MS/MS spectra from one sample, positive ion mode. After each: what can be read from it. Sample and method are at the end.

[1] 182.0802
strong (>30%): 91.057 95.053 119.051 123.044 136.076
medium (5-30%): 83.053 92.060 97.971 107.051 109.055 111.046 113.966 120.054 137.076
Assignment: Ion formula C9H12NO3+; adduct and structure open. A better scan would help confirm this. Much of the strong signal is not assigned to this ion. Retention time: 26 s.

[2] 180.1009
strong (>30%): 119.075 134.096 [C9H12N+ (CH2O2 lost)]
medium (5-30%): 91.057 103.057 105.074 118.066 [C8H8N+ (C2H6O2 lost)] 120.078 135.097
weak (<5%): 79.059 92.063 97.971 113.968 130.067 161.108
Assignment: Likely formula C10H13NO2 ([M+H]+, ion C10H14NO2+). A better scan would help confirm this. (p = 0.86). Retention time: 43 s.
Structure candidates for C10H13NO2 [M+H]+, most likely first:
  CC(N)(Cc1ccccc1)C(=O)O: 0.11
  fusaric acid, CCCCc1ccc(C(=O)O)nc1: 0.06
  p-Methyl-phenylalanine, Cc1ccc(CC(N)C(=O)O)cc1: 0.06
  something else: 0.77

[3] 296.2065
strong (>30%): 219.147 237.158 [C13H21N2O2+ (CH5N3 lost)]
medium (5-30%): 162.114 175.121 [C6H15N4O2+] 201.135 [C8H17N4O2+ (C6H9N lost)] 220.151 238.161 244.140 261.169 [C14H21N4O+ (H2O + NH3 lost)] 262.153 296.204
weak (<5%): 160.100 163.114 214.913
Assignment: Tentative composition C14H26N5O2+. (p = 0.51). Retention time: 178 s.

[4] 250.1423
strong (>30%): 147.043 [C9H7O2+] 191.069 [C11H11O3+ (C3H9N lost)]
medium (5-30%): 119.051 [C8H7O+]
weak (<5%): 91.056 148.045 192.073
Assignment: [M]+ of C14H20NO3; best candidate, uncertain: 4-Coumaroylcholine, C[N+](C)(C)CCOC(=O)C=Cc1ccc(O)cc1. Likely class: Cinnamic acids and derivatives. (p = 0.61). Retention time: 182 s.
Structure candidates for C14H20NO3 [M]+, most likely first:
  4-Coumaroylcholine, C[N+](C)(C)CCOC(=O)C=Cc1ccc(O)cc1: 0.61
  something else: 0.39

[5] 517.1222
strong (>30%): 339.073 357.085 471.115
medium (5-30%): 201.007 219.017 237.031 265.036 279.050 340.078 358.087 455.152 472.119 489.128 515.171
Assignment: Mass differences fit CO to 489.128. Candidate ion formulas, none certain: C27H21N2O9+ (score 0.31, explains 89%). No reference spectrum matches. Retention time: 188 s.

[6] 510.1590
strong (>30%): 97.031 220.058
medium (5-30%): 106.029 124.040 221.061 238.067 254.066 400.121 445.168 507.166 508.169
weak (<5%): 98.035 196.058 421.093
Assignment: Likely formula C23H27NO12 ([M+H]+, ion C23H28NO12+). Much of the strong signal is not assigned to this ion. Retention time: 190 s.

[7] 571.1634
strong (>30%): 571.163 [C23H32NaO15+ (precursor)]
medium (5-30%): 439.125 461.120 509.158 [C22H30NaO12+ (CH2O3 lost)] 510.166 511.144
weak (<5%): 377.123 399.125 427.115 428.122 462.128 553.146
Assignment: Likely formula C23H32O15 ([M+Na]+, ion C23H32NaO15+). A better scan would help confirm this. (p = 0.85). Retention time: 196 s.
Structure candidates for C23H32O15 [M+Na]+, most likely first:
  COc1cc(C=CC(=O)OC2OC(COC3OC(CO)C(O)C(O)C3O)C(O)C(O)C2O)cc(OC)c1O (in silico): 0.11
  COc1cc(OC2OC(COC3OC(CO)C(O)C(O)C3O)C(O)C(O)C2O)c2c(c1C)OC(OC)C2=O: 0.05
  COc1cc(C=CC(=O)O)cc(OC)c1OC1OC(COC2OC(CO)C(O)C(O)C2O)C(O)C(O)C1O (in silico): 0.03
  something else: 0.81

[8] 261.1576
strong (>30%): 160.075 [C10H10NO+]
medium (5-30%): 143.073 161.078 170.059 202.084
weak (<5%): 115.055 142.063 144.044 144.076 145.051 147.044 158.095 162.085 203.086
Assignment: [M]+ of C15H21N2O2; best candidate, uncertain: COC(=O)C(Cc1c[nH]c2ccccc12)[N+](C)(C)C. (p = 0.55). Retention time: 216 s.
Structure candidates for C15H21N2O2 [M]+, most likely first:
  COC(=O)C(Cc1c[nH]c2ccccc12)[N+](C)(C)C: 0.55
  something else: 0.45

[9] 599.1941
strong (>30%): 599.194 [C25H36NaO15+ (precursor)]
medium (5-30%): 185.042 [C6H10NaO5+] 203.051 365.102 [C12H22NaO11+] 437.143 [C19H26NaO10+] 467.153 [C20H28NaO11+] 537.196 [C24H34NaO12+ (CH2O3 lost)]
weak (<5%): 366.107 438.143 455.154 461.128 468.153 538.198 539.184
Assignment: Likely formula C25H36O15 ([M+Na]+, ion C25H36NaO15+). (p = 0.82). Retention time: 219 s.
Structure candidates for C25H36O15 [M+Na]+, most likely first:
  CC(O)(CC(=O)O)CC(=O)OCC1OC(OCCc2ccc(O)cc2)C(OC2OCC(O)(CO)C2O)C(O)C1O: 0.52
  something else: 0.48

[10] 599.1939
strong (>30%): 599.192 [C25H36NaO15+ (precursor)]
medium (5-30%): 185.039 203.049 311.050 365.104 [C12H22NaO11+] 366.102 437.144 461.124 [C17H26NaO13+] 537.201 [C24H34NaO12+ (CH2O3 lost)]
weak (<5%): 216.123 271.076 323.103 438.141
Assignment: Likely formula C25H36O15 ([M+Na]+, ion C25H36NaO15+). A better scan would help confirm this. (p = 0.80). Retention time: 220 s.
Structure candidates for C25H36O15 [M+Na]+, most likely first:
  CC(O)(CC(=O)O)CC(=O)OCC1OC(OCCc2ccc(O)cc2)C(OC2OCC(O)(CO)C2O)C(O)C1O: 0.42
  something else: 0.58

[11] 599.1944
strong (>30%): 599.195 [C25H36NaO15+ (precursor)]
medium (5-30%): 455.151 537.196 [C24H34NaO12+ (CH2O3 lost)] 538.195 539.173 [C23H32NaO13+ (C2H4O2 lost)]
weak (<5%): 303.082 329.082 405.155 437.141 [C19H26NaO10+] 456.152 461.126 467.149 [C20H28NaO11+] 497.165 581.186 [C25H34NaO14+ (H2O lost)]
Assignment: Likely formula C25H36O15 ([M+Na]+, ion C25H36NaO15+). (p = 0.77). Retention time: 225 s.
Structure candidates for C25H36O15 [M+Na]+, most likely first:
  CC(O)(CC(=O)O)CC(=O)OCC1OC(OCCc2ccc(O)cc2)C(OC2OCC(O)(CO)C2O)C(O)C1O: 0.21
  something else: 0.79

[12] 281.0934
strong (>30%): 105.072 [C5H13S+] 120.082 [C8H10N+] 132.081 [C9H10N+] 135.027 [C8H7S+] 144.081 [C10H10N+] 161.041 [C10H9S+] 178.068 [C10H12NS+]
medium (5-30%): 91.057 [C4H11S+] 116.018 [C4H6NOS+] 117.060 128.063 130.066 [C9H8N+] 131.074 145.088
Assignment: Likely formula C13H16N2O3S ([M+H]+, ion C13H17N2O3S+). Likely class: Carboxylic acids and derivatives. (p = 0.84). Retention time: 245 s.
Structure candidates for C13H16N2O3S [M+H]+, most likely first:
  O=C(O)CNC(=O)C1CSC(Cc2ccccc2)N1 (in silico): 0.20
  something else: 0.80

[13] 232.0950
strong (>30%): 91.058 158.096 [C11H12N+ (C2H2O3 lost)] 186.090 [C12H12NO+ (CH2O2 lost)]
medium (5-30%): 159.098
weak (<5%): 80.054 92.059 103.057 105.073 118.065 129.069 130.067 131.085 141.072 156.082
Assignment: Likely formula C13H13NO3 ([M+H]+, ion C13H14NO3+). (p = 0.86). Retention time: 256 s.
Structure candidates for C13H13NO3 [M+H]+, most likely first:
  O=C(O)C(Cc1ccccc1)N1CC=CC1=O (in silico): 0.09
  O=C(O)C1CCC(=O)N1C=Cc1ccccc1 (in silico): 0.04
  1-benzyl-3-oxa-8-azabicyclo[3.2.1]octane-2,4-dione, O=C1OC(=O)C2(Cc3ccccc3)CCC1N2: 0.04
  something else: 0.83

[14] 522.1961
strong (>30%): 97.031 220.058
medium (5-30%): 98.034 106.031 124.041 [C6H6NO2+] 221.061 238.071 [C11H12NO5+] 254.065 [C11H12NO6+] 400.124 [C17H22NO10+]
weak (<5%): 236.961 256.078 [C18H10NO+] 280.084 317.060 382.109
Assignment: Likely formula C25H31NO11 ([M+H]+, ion C25H32NO11+). (p = 0.96). Retention time: 264 s.
Structure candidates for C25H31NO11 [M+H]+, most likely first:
  O=C(OCC1(O)COC(OC2C(OCCc3ccccc3)OC(CO)C(O)C2O)C1O)c1cccnc1 (in silico): 0.17
  something else: 0.83

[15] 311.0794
strong (>30%): 156.011 [C6H6NO2S+] 156.076 [C6H10N3O2+]
medium (5-30%): 92.052 [C3H10NS+] 108.047 127.051 [C5H7N2O2+] 154.060 [C6H8N3O2+] 155.069 157.079 173.058 [C6H9N2O4+] 218.020 230.078 245.101 [C12H13N4O2+ (H2O2S lost)] 311.077
weak (<5%): 141.052
Assignment: [M+H]+ of C12H14N4O4S, probably Sulfadimethoxine, COc1cc(NS(=O)(=O)c2ccc(N)cc2)nc(OC)n1. (p = 0.79). Retention time: 274 s.
Structure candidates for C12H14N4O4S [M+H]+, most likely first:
  Sulfadimethoxine, COc1cc(NS(=O)(=O)c2ccc(N)cc2)nc(OC)n1: 0.79
  sulphamoprine, COc1cc(OC)nc(NS(=O)(=O)c2ccc(N)cc2)n1: 0.09
  Sulfadoxine, COc1ncnc(NS(=O)(=O)c2ccc(N)cc2)c1OC: 0.05
  something else: 0.07

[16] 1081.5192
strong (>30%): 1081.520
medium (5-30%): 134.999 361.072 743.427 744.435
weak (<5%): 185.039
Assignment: Tentative composition C52H82NaO22+. (p = 0.68). Retention time: 311 s.

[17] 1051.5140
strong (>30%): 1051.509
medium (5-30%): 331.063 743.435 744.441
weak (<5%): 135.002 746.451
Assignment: Likely formula C51H80O21 ([M+Na]+, ion C51H80NaO21+). A better scan would help confirm this. (p = 0.80). Retention time: 313 s.

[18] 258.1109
strong (>30%): 172.075 [C11H10NO+ (C4H6O2 lost)]
medium (5-30%): 173.078 198.090 [C13H12NO+ (C2H4O2 lost)] 226.085 [C14H12NO2+ (CH4O lost)]
weak (<5%): 199.092
Assignment: Tentative composition C15H16NO3+. (p = 0.58). Retention time: 323 s.

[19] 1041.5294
strong (>30%): 171.064 [C8H11O4+] 231.085 [C10H15O6+]
medium (5-30%): 85.033 111.045 [C6H7O2+] 127.039 [C6H7O3+] 153.054 [C8H9O3+] 172.066 232.089 437.341 [C30H45O2+] 438.343 455.349 [C30H47O3+] 473.362 [C30H49O4+]
weak (<5%): 419.330 [C30H43O+] 456.361
Assignment: Tentative composition C52H81O21+. (p = 0.77). Retention time: 330 s.

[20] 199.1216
strong (>30%): 108.070 199.122 [C13H15N2+ (precursor)]
medium (5-30%): 91.057 107.062 [C6H7N2+ (C7H8 lost)] 121.077 [C7H9N2+ (C6H6 lost)] 183.091 [C12H11N2+ (CH4 lost)]
weak (<5%): 80.053 93.049 109.075 143.075 182.094 184.097
Assignment: Likely formula C13H14N2 ([M+H]+, ion C13H15N2+). A better scan would help confirm this. (p = 0.93). Retention time: 335 s.

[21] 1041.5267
strong (>30%): 111.045 [C6H7O2+] 153.054 [C8H9O3+] 231.084 [C10H15O6+]
medium (5-30%): 171.064 [C8H11O4+] 232.088 455.354 [C30H47O3+] 1039.428
weak (<5%): 83.055 129.053 154.056 213.076 277.000 438.348 849.357
Assignment: Likely formula C52H80O21 ([M+H]+, ion C52H81O21+). A better scan would help confirm this. (p = 0.72). Retention time: 335 s.

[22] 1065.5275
strong (>30%): 1065.527 [C52H82NaO21+ (precursor)]
medium (5-30%): 361.074 727.445
weak (<5%): 127.037 [C4H8NaO3+] 403.331 421.344 439.346 [C26H47O5+]
Assignment: Likely formula C52H82O21 ([M+Na]+, ion C52H82NaO21+). (p = 0.71). Retention time: 352 s.

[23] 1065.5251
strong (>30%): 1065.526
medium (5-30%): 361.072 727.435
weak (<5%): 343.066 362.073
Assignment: [M+Na]+ of C52H82O21; a weak lead is Aesculioside IIc, CC=C(C)C(=O)OC1C(O)C2(CO)C(O)CC3(C)C(=CCC4C5(C)CCC(OC6OC(C(=O)O)C(O)C(OC7OC(CO)C(O)C7O)C6OC6OC(CO)C(O)C(O)C6O)C(C)(C)C5CCC43C)C2CC1(C)C or something close to it. (p = 0.51). Retention time: 361 s.

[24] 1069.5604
strong (>30%): 145.050 [C6H9O4+] 423.361 [C30H47O+] 424.365
medium (5-30%): 85.032 127.039 [C6H7O3+] 163.060 [C6H11O5+] 201.162 215.179 [C16H23+] 217.196 [C16H25+] 405.351 [C30H45+] 406.355 567.406 568.405 581.377
Assignment: [M+H]+ of C54H84O21; a weak lead is Soyasaponin bg, CC1=C(O)C(=O)CC(OC2CC(C)(C)CC3C4=CCC5C6(C)CCC(OC7OC(C(=O)O)C(O)C(O)C7OC7OC(CO)C(O)C(O)C7OC7OC(C)C(O)C(O)C7O)C(C)(CO)C6CCC5(C)C4(C)CCC23C)O1 or something close to it. (p = 0.70). Retention time: 374 s.
Structure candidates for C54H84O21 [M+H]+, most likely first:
  Soyasaponin bg, CC1=C(O)C(=O)CC(OC2CC(C)(C)CC3C4=CCC5C6(C)CCC(OC7OC(C(=O)O)C(O)C(O)C7OC7OC(CO)C(O)C(O)C7OC7OC(C)C(O)C(O)C7O)C(C)(CO)C6CCC5(C)C4(C)CCC23C)O1: 0.70
  something else: 0.30

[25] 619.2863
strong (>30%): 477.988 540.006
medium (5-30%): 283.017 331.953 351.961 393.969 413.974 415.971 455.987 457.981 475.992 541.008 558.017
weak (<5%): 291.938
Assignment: Tentative composition C27H49NaO12P+. A better scan would help confirm this. Much of the strong signal is not assigned to this ion. Retention time: 397 s.

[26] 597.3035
strong (>30%): 283.017 [C15H8O4P+] 337.273 [C21H37O3+]
medium (5-30%): 98.986 [H4O4P+] 135.001 147.116 [C11H15+] 155.010 [C3H8O5P+] 284.025 313.272 [C19H37O3+] 317.063 338.274
weak (<5%): 109.105 261.034
Assignment: Tentatively the lipid LPI 18:2 (C27H49O12P, [M+H]+). (p = 0.67). Retention time: 405 s.

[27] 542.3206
strong (>30%): 146.982 [C2H5NaO4P+] 337.272 483.246 [C23H41NaO7P+ (C3H9N lost)]
medium (5-30%): 86.101 95.090 109.102 [C8H13+] 123.118 [C9H15+] 135.119 245.228 [C18H29+] 338.274 359.251 484.258 485.255 542.318 [C26H50NNaO7P+ (precursor)]
Assignment: Likely formula C26H50NO7P ([M+Na]+, ion C26H50NNaO7P+). (p = 0.99). Retention time: 410 s.

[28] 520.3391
strong (>30%): 146.982 184.073 [C5H15NO4P+] 313.272 [C19H37O3+]
medium (5-30%): 86.100 104.110 185.073 314.277 459.250 460.248 462.232 518.324 520.340 [C26H51NO7P+ (precursor)]
Assignment: Tentatively the lipid LPC 18:2 (C26H50NO7P, [M+H]+). (p = 0.54). Retention time: 420 s.

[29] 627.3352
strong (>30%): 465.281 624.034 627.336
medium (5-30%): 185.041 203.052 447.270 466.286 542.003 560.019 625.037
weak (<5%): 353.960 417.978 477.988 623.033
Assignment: Likely formula C30H52O12 ([M+Na]+, ion C30H52NaO12+). Retention time: 422 s.

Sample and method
Source given for the study: food metagenome
Acquired on: maXis
Extract: ethanol
Material: food and beverage
Method: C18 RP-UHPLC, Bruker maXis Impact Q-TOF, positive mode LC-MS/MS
Title: Global Foodomics dataset 3500
Tags: food
MassIVE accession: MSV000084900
